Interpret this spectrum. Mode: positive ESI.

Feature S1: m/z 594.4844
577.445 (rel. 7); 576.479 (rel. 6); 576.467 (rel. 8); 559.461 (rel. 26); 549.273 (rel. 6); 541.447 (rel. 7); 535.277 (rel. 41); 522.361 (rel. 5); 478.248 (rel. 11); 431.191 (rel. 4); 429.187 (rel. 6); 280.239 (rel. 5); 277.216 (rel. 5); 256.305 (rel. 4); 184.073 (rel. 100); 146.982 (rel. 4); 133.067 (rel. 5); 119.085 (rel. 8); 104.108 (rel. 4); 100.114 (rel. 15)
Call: Tentative composition C32H69NO6P+. Elutes at 1.7 min.
Annotated peaks: 277.216 C18H29O2+; 184.073 C5H15NO4P+; 119.085 C9H11+; 104.108 C5H14NO+

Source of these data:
Run type: pooled QC
Method: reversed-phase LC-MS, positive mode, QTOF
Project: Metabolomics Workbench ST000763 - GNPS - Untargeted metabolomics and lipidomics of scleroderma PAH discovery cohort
